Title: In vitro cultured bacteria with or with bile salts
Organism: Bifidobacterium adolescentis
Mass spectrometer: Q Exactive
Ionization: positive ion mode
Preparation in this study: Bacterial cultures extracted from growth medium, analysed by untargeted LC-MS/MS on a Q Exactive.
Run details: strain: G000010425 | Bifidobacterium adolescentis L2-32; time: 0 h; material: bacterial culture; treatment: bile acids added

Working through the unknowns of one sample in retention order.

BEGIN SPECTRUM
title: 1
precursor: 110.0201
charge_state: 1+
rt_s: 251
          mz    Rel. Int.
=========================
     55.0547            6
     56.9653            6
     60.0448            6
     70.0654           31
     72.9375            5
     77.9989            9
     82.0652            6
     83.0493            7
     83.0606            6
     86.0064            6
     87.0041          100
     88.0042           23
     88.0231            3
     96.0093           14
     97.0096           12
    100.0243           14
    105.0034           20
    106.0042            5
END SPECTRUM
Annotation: Reads as magnesium adduct ion (MgC2H4N3O+).

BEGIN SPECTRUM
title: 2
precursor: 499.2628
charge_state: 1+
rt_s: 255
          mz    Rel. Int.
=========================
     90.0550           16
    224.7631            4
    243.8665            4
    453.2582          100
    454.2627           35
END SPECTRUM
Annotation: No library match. No confident formula. Mass differences fit CH2O2 to 453.2582. Small ions: 90.0550 C3H8NO2+.

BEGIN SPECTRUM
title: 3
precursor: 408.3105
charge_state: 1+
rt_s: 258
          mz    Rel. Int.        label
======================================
     81.0699            3
     95.0855            4     C7H11+
    105.0699            4      C8H9+
    121.1014            4
    145.1014            6    C11H13+
    159.1167            7    C12H15+
    199.1487            4
    209.1326            4
    213.1638            5    C16H21+
    227.1429            5
    245.1535            8
    247.1696            4
    319.2416            8 C24H31+ (loss of H11NO4)
    337.2525            9 C24H33O+ (loss of H9NO3)
    355.2630          100 C24H35O2+ (loss of 2 H2O + NH3)
    356.2664           28
    373.2735           29 C24H37O3+ (loss of H2O + NH3)
    374.2772            8
END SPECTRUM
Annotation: [M+NH4]+ of C24H38O4; a weak lead is 7alpha-hydroxy-3-oxo-5beta-cholan-24-oate, CC(CCC(=O)O)C1CCC2C3C(O)CC4CC(=O)CCC4(C)C3CCC12C or something close to it.
Structure candidates for C24H38O4 [M+NH4]+, most likely first: Apocholic acid, CC(CCC(=O)O)C1CCC2=C3CCC4CC(O)CCC4(C)C3CC(O)C21C (30%) | 7alpha-hydroxy-3-oxo-5beta-cholan-24-oate, CC(CCC(=O)O)C1CCC2C3C(O)CC4CC(=O)CCC4(C)C3CCC12C (12%) | something else (58%)

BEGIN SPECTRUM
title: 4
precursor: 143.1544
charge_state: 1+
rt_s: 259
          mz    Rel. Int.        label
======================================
     70.0129            5
     72.0811           43 C4H10N+ (loss of C4H9N)
     79.0180           15
     84.9598           39
     85.0761            8 C4H9N2+ (loss of C4H10)
     88.0232            8
     98.0965           14 C6H12N+ (loss of C2H7N)
     99.0440            8
    100.1121          100 C6H14N+ (loss of C2H5N)
    101.0709            7
    101.1155            6
    102.9703            7
    103.9556            6
    114.1153           83
    115.1187            6
    120.0238           11
    121.9663           29
    143.1545           14 C8H19N2+ precursor
END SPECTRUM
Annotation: Likely formula C8H18N2 ([M+H]+, ion C8H19N2+).

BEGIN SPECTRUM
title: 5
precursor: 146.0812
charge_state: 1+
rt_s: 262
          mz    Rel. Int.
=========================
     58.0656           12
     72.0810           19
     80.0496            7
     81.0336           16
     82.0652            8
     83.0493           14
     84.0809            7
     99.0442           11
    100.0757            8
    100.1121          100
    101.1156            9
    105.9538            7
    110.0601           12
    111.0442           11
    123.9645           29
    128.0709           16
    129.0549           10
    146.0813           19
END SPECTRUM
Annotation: Tentative composition C6H12NO3+.

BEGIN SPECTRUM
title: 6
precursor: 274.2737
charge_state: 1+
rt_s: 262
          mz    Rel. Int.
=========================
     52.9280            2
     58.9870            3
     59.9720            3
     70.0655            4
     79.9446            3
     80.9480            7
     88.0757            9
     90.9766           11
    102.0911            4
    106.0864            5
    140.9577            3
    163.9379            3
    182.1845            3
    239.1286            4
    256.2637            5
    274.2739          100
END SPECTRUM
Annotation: The ion is C16H36NO2+.

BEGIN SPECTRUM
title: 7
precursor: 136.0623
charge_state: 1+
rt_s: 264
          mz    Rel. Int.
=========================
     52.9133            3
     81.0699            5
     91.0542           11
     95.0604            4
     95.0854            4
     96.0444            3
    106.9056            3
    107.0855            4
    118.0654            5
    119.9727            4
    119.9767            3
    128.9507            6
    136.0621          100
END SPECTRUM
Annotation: Tentative composition C5H6N5+.

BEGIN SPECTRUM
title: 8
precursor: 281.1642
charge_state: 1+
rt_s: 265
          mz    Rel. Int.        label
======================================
     73.9891            4
     82.9449           27
     83.0408            4
    146.0602           20    C9H8NO+
    147.0681           11   C9H9NO+•
    188.1074           14 C12H14NO+ (loss of C6H7N)
    189.1147            7 C12H15NO+•
    197.2525            5
    224.0950            5
    225.1022           69 C14H13N2O+ (loss of C4H8)
    226.1053           10
    238.1099           21 C15H14N2O+•
    239.1181           34 C15H15N2O+ (loss of C3H6)
    240.1211           11
    281.1646          100 C18H21N2O+ precursor
END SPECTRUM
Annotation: Tentative composition C18H21N2O+.
